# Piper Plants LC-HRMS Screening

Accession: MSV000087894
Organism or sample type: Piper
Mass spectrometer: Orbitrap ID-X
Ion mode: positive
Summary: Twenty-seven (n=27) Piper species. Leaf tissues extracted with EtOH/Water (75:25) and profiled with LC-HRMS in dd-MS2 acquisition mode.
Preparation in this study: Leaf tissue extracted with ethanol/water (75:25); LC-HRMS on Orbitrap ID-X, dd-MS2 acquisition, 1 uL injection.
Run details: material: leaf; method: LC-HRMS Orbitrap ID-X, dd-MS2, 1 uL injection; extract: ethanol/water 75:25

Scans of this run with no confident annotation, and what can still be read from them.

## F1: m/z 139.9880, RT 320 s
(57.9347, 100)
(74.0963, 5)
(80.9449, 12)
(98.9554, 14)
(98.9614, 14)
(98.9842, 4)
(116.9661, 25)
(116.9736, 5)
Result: Reads as inorganic or metal-containing ion.

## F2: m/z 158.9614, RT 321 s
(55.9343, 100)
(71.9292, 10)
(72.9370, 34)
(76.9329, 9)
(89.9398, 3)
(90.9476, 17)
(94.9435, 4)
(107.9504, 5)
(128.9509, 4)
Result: Reads as inorganic or metal-containing ion.

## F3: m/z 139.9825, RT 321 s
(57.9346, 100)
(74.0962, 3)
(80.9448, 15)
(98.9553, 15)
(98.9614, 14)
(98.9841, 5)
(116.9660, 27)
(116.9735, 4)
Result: Reads as inorganic or metal-containing ion.

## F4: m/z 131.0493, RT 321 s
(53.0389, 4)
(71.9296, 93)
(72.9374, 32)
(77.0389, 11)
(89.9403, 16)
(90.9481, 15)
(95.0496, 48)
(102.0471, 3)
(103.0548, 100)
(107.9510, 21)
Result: The ion is C9H7O+. Much of the strong signal is not assigned to this ion.

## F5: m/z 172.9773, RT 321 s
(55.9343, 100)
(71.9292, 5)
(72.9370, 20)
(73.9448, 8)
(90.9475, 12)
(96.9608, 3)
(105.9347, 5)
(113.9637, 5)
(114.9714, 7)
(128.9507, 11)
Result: Reads as inorganic or metal-containing ion.

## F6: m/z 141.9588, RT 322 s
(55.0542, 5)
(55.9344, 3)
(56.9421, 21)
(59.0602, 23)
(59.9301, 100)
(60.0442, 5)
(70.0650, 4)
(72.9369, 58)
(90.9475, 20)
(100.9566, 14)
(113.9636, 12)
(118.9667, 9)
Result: Reads as inorganic or metal-containing ion.

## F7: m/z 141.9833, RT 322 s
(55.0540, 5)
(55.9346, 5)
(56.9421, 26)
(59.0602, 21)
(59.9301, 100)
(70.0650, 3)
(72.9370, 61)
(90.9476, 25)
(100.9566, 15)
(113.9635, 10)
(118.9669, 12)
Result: Reads as inorganic or metal-containing ion.

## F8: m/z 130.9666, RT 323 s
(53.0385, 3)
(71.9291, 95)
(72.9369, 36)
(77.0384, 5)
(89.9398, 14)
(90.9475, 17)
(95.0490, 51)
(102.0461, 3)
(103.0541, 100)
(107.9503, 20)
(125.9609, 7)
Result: Reads as inorganic or metal-containing ion. This scan alone may not settle the call.

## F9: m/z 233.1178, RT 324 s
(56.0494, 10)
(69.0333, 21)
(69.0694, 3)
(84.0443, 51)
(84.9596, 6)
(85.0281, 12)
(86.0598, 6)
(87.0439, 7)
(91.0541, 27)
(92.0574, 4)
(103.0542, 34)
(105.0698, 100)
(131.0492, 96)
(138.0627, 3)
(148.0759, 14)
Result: C14H17O3+; most likely C14H16O3 as [M+H]+. No structure assigned.
Peak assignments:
- m/z 131.0492 C9H7O+
- m/z 105.0698 C8H9+
- m/z 103.0542 C8H7+
- m/z 91.0541 C7H7+
- m/z 87.0439 C4H7O2+
- m/z 85.0281 C4H5O2+
- m/z 69.0333 C4H5O+
Candidates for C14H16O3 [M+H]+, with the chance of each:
- Tetrahydrofurfuryl cinnamate, O=C(C=Cc1ccccc1)OCC1CCCO1 13%
- other 87%

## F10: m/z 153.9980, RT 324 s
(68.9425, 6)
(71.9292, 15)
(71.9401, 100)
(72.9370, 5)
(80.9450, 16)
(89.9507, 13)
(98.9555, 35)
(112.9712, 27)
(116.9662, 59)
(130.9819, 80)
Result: Reads as inorganic or metal-containing ion.

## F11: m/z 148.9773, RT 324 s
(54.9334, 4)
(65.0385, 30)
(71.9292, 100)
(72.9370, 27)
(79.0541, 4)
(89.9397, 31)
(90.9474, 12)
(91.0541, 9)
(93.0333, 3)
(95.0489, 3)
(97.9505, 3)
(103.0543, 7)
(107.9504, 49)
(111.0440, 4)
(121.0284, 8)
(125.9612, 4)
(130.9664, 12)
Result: Reads as inorganic or metal-containing ion.

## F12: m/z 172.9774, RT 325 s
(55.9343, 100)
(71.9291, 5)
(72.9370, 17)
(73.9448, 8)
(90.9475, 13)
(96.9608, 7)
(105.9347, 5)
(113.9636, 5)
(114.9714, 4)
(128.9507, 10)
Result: Reads as inorganic or metal-containing ion.

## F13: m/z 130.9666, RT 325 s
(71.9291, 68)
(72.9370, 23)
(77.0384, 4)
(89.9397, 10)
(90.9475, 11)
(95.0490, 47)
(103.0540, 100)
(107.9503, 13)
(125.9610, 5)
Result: Reads as inorganic or metal-containing ion. This scan alone may not settle the call.

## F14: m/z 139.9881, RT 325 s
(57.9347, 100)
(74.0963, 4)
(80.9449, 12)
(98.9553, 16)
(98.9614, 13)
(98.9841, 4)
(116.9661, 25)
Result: Reads as inorganic or metal-containing ion.

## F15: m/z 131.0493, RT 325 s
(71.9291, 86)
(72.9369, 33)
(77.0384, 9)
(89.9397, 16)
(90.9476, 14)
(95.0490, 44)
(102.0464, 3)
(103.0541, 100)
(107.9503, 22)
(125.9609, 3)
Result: The ion is C9H7O+. Much of the strong signal is not assigned to this ion.
